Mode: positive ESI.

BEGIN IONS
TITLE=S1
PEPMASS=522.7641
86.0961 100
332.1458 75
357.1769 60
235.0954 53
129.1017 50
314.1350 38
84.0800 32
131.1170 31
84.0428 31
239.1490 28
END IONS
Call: By mass alone: 86.0961 C5H12N+, 84.0800 C5H10N+. Often a marker: 86.0961 (leucine or isoleucine immonium), 84.0800 (lysine or pipecolate immonium); isomers are possible. RT 124 s.

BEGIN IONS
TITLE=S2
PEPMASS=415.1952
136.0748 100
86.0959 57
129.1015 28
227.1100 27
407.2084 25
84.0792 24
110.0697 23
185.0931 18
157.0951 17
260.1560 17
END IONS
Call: Tentative composition C21H27N4O5+. A better scan would help confirm this. (p = 0.57). RT 125 s.

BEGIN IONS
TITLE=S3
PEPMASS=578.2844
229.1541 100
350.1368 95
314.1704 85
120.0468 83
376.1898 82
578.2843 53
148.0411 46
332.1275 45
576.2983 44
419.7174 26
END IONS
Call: Fragment formulas: 376.1898 C16H30N3O5S+, 350.1368 C13H24N3O6S+, 332.1275 C13H22N3O5S+, 314.1704 C14H24N3O5+, 229.1541 C11H21N2O3+, 120.0468 C4H10NOS+. Likely formula C24H43N5O9S ([M+H]+, ion C24H44N5O9S+). (p = 0.84). RT 125 s.
Structure candidates for C24H43N5O9S [M+H]+, most likely first: 7% CC(C)CC(NC(=O)C1CCCN1C(=O)C(CCS(C)=O)NC(=O)C(NC(=O)C(N)C(C)O)C(C)O)C(=O)O (in silico); 3% CCC(C)C(NC(=O)C1CCCN1C(=O)C(CCS(C)=O)NC(=O)C(NC(=O)C(N)C(C)O)C(C)O)C(=O)O (in silico); 90% none of these

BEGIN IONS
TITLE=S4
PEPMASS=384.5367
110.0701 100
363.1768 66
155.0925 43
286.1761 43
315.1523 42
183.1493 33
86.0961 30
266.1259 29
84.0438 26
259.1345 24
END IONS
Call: By mass alone: 86.0961 C5H12N+, 84.0438 C4H6NO+. Often a marker: 86.0961 (leucine or isoleucine immonium), 84.0438 (glutamate or glutamine fragment); isomers are possible. RT 125 s.

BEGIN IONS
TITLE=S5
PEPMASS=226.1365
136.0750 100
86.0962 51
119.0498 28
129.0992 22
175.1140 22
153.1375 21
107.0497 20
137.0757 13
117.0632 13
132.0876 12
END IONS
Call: By mass alone: 86.0962 C5H12N+. Often a marker: 86.0962 (leucine or isoleucine immonium); isomers are possible. RT 126 s.

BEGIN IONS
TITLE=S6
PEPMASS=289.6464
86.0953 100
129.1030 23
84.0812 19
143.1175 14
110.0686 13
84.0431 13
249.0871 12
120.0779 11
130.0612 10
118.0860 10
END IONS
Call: By mass alone: 86.0953 C5H12N+, 84.0812 C5H10N+. Often a marker: 86.0953 (leucine or isoleucine immonium), 84.0812 (lysine or pipecolate immonium); isomers are possible. RT 126 s.

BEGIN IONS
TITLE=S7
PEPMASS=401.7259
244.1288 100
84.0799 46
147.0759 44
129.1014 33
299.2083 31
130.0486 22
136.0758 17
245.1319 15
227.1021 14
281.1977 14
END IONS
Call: By mass alone: 84.0799 C5H10N+. Often a marker: 84.0799 (lysine or pipecolate immonium); isomers are possible. RT 127 s.

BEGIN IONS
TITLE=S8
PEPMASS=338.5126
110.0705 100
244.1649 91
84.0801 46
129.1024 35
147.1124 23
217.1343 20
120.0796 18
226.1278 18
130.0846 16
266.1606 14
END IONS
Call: By mass alone: 84.0801 C5H10N+. Often a marker: 84.0801 (lysine or pipecolate immonium); isomers are possible. RT 128 s.

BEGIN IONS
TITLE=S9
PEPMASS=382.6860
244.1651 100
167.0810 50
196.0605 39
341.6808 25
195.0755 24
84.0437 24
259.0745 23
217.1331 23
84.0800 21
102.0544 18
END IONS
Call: By mass alone: 102.0544 C4H8NO2+, 84.0800 C5H10N+, 84.0437 C4H6NO+. Often a marker: 84.0800 (lysine or pipecolate immonium), 84.0437 (glutamate or glutamine fragment); isomers are possible. RT 129 s.

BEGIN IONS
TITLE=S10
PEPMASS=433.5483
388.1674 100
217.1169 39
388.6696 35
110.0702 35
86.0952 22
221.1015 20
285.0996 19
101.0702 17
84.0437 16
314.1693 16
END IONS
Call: By mass alone: 101.0702 C4H9N2O+, 86.0952 C5H12N+, 84.0437 C4H6NO+. Often a marker: 86.0952 (leucine or isoleucine immonium), 84.0437 (glutamate or glutamine fragment); isomers are possible. RT 131 s.

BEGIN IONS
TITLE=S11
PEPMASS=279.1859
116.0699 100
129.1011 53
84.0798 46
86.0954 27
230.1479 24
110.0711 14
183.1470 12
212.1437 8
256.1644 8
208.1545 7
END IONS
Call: Tentative composition C19H23N2+. A better scan would help confirm this. Some main peaks are unassigned, so the spectrum may be mixed. RT 132 s.

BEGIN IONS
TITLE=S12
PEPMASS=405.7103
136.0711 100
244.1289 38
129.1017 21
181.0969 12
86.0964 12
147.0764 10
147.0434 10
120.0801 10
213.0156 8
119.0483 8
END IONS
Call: By mass alone: 86.0964 C5H12N+. RT 132 s.

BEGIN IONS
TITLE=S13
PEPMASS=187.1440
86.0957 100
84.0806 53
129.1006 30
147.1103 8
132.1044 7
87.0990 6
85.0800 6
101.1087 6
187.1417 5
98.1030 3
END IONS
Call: Likely formula C9H18N2O2 ([M+H]+, ion C9H19N2O2+). A better scan would help confirm this. (p = 0.71). RT 132 s.

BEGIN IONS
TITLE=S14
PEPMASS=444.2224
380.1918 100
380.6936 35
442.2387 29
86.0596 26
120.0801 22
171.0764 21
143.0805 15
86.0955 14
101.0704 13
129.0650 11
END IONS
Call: By mass alone: 129.0650 C5H9N2O2+, 101.0704 C4H9N2O+, 86.0955 C5H12N+, 86.0596 C4H8NO+. RT 133 s.

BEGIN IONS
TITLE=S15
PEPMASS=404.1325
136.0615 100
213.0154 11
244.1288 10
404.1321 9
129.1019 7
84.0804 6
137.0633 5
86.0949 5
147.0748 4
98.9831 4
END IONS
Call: [M+H]+ of C14H22N5O7P; a weak lead is B-Factor, CCCCOP(=O)(O)OC1C(CO)OC(n2cnc3c(N)ncnc32)C1O or something close to it. Likely class: Purine nucleotides. (p = 0.52). RT 133 s.
Structure candidates for C14H22N5O7P [M+H]+, most likely first: 22% B-Factor, CCCCOP(=O)(O)OC1C(CO)OC(n2cnc3c(N)ncnc32)C1O; 8% CCCCOC1C(OP(=O)(O)O)C(CO)OC1n1cnc2c(N)ncnc21 (in silico); 70% none of these

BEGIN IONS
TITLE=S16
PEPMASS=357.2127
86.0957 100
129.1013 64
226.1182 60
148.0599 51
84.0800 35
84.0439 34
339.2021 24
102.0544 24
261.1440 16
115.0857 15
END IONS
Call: Precursor loses H2O to 339.2021. Likely formula C16H28N4O5 ([M+H]+, ion C16H29N4O5+). (p = 0.87). RT 135 s.

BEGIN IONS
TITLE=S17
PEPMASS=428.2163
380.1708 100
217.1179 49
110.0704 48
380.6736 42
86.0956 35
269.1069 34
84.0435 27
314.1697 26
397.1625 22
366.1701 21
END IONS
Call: By mass alone: 86.0956 C5H12N+. Often a marker: 86.0956 (leucine or isoleucine immonium); isomers are possible. RT 135 s.

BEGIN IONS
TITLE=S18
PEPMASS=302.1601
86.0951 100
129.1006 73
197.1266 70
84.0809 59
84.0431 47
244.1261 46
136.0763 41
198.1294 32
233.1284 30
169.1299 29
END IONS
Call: By mass alone: 136.0763 C8H10NO+, 86.0951 C5H12N+, 84.0809 C5H10N+. Often a marker: 136.0763 (tyrosine immonium), 86.0951 (leucine or isoleucine immonium), 84.0809 (lysine or pipecolate immonium); isomers are possible. RT 135 s.

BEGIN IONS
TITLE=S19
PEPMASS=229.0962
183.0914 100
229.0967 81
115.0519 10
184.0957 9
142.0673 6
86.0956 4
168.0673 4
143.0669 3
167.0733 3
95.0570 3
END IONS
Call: Precursor loses CH2O2 to 183.0914. [M+H]+ of C13H12N2O2; best candidate, uncertain: CC1=NC(C(=O)O)Cc2c1[nH]c1ccccc21. A better scan would help confirm this. (p = 0.66). RT 136 s.
Structure candidates for C13H12N2O2 [M+H]+, most likely first: 66% CC1=NC(C(=O)O)Cc2c1[nH]c1ccccc21; 34% none of these

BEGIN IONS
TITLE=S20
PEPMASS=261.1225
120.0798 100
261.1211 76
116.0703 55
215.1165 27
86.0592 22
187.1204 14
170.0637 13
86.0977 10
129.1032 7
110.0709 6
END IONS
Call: Precursor loses CH2O2 to 215.1165, C2H2O3 to 187.1204. Assigned ions: 215.1165 C13H15N2O+, 116.0703 C5H10NO2+, 86.0592 C4H8NO+. [M+H]+ of C14H16N2O3; best candidate, uncertain: cyclo(Phe-4-Hyp), O=C1C(Cc2ccccc2)N=C(O)C2CC(O)CN12. (p = 0.54). RT 136 s.
Structure candidates for C14H16N2O3 [M+H]+, most likely first: 54% cyclo(Phe-4-Hyp), O=C1C(Cc2ccccc2)N=C(O)C2CC(O)CN12; 10% cyclo(-L-Phe-D-6-Hyp), O=C1C(Cc2ccccc2)N=C(O)C2(O)CCCN12; 6% O=C1NC(Cc2ccccc2)C(=O)N2CCC(O)C12; 4% 3S-hydroxylcyclo(S-Pro-S-Phe), O=C1NC(Cc2ccccc2)C(=O)N2C(O)CCC12; 26% none of these

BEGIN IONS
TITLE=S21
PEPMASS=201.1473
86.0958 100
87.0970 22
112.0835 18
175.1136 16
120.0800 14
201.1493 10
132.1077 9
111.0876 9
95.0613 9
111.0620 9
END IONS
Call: Unassigned. RT 137 s.

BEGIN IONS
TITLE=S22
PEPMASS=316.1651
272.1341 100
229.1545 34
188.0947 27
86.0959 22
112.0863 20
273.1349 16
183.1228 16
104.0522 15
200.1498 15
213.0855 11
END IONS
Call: Tentative composition C17H22N3O3+. Another ion of the same compound would help confirm this. RT 138 s.

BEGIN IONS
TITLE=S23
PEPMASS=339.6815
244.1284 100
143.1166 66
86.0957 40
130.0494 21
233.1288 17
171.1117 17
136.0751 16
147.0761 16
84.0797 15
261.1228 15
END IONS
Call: By mass alone: 130.0494 C5H8NO3+, 86.0957 C5H12N+, 84.0797 C5H10N+. Often a marker: 86.0957 (leucine or isoleucine immonium), 84.0797 (lysine or pipecolate immonium); isomers are possible. RT 138 s.

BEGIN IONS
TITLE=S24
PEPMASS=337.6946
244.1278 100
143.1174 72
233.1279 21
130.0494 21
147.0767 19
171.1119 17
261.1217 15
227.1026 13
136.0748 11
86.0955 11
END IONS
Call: By mass alone: 130.0494 C5H8NO3+, 86.0955 C5H12N+. RT 138 s.

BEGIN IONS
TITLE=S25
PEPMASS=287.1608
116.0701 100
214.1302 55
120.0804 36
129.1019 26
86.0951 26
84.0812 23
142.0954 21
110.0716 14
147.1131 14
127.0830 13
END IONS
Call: Precursor loses C8H13NO5 to 84.0812. Main product ions: 116.0701 C5H10NO2+, 86.0951 C5H12N+. Tentative composition C13H23N2O5+. Likely class: Carboxylic acids and derivatives. (p = 0.70). RT 141 s.
Structure candidates for C13H22N2O5 [M+H]+, most likely first: 14% CC(C)(C)OC(=O)CC(N)C(=O)N1CCCC1C(=O)O; 5% CC(NC(=O)OC(C)(C)C)C(=O)N1CCCC1C(=O)O; 81% none of these

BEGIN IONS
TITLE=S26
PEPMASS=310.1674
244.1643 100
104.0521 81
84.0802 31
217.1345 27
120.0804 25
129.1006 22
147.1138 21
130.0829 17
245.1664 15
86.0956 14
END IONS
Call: By mass alone: 86.0956 C5H12N+, 84.0802 C5H10N+. Often a marker: 84.0802 (lysine or pipecolate immonium); isomers are possible. Candidate ion formulas, none certain: C13H28NO5S+ 0.08. RT 141 s.

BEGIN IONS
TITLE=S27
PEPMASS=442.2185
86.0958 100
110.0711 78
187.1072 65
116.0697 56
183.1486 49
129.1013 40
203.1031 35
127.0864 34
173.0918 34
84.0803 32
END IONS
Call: By mass alone: 116.0697 C5H10NO2+, 86.0958 C5H12N+, 84.0803 C5H10N+. Often a marker: 86.0958 (leucine or isoleucine immonium), 84.0803 (lysine or pipecolate immonium); isomers are possible. Candidate ion formulas, none certain: C20H32N3O8+ 0.12. RT 141 s.

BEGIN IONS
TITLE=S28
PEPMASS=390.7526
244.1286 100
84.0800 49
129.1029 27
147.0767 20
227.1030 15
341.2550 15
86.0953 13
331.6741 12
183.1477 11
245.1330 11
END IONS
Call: By mass alone: 86.0953 C5H12N+, 84.0800 C5H10N+. Often a marker: 84.0800 (lysine or pipecolate immonium); isomers are possible. RT 142 s.

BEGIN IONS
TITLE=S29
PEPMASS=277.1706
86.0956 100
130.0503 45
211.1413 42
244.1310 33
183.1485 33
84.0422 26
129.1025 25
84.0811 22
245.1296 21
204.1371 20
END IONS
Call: By mass alone: 86.0956 C5H12N+, 84.0811 C5H10N+. Often a marker: 86.0956 (leucine or isoleucine immonium), 84.0811 (lysine or pipecolate immonium); isomers are possible. RT 142 s.

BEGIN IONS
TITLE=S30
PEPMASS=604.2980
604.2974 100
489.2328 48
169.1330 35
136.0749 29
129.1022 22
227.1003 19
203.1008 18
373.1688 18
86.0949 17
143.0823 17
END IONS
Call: [M+H]+ of C29H41N5O9; a weak lead is beta-casochemotide-1, CC(C)C(NC(=O)C1CCCN1C(=O)C(N)Cc1ccc(O)cc1)C(=O)NC(CCC(=O)O)C(=O)N1CCCC1C(=O)O or something close to it. (p = 0.51). RT 144 s.
Structure candidates for C29H41N5O9 [M+H]+, most likely first: 51% beta-casochemotide-1, CC(C)C(NC(=O)C1CCCN1C(=O)C(N)Cc1ccc(O)cc1)C(=O)NC(CCC(=O)O)C(=O)N1CCCC1C(=O)O; 49% none of these

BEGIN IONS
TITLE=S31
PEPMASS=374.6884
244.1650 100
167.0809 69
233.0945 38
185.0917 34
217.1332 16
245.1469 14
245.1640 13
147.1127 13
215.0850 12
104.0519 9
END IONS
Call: Not annotated. RT 145 s.

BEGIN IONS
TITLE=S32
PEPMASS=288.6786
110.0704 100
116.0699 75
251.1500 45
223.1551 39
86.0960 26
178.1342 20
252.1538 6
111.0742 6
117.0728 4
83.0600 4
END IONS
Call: By mass alone: 86.0960 C5H12N+. Often a marker: 86.0960 (leucine or isoleucine immonium); isomers are possible. RT 147 s.

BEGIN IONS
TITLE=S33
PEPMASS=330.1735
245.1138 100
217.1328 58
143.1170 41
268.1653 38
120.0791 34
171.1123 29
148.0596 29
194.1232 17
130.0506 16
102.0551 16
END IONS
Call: By mass alone: 102.0551 C4H8NO2+. RT 150 s.

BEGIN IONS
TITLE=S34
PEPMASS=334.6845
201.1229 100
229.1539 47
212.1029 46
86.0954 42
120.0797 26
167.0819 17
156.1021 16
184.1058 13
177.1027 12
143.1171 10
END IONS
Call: By mass alone: 86.0954 C5H12N+. Often a marker: 86.0954 (leucine or isoleucine immonium); isomers are possible. RT 153 s.

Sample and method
Study organism: Homo sapiens
Instrument: maXis
Preparation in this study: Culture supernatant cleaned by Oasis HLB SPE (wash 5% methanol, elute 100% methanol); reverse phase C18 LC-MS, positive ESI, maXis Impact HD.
Sample metadata: extract: SPE, 100% methanol elution; method: C18 reverse phase, positive ESI, maXis Impact HD; medium: reinforced clostridial medium; material: culture supernatant; setting: aerobic; strain: Klebsiella oxytoca MIT 10-5246
Project: HMP cultures full set
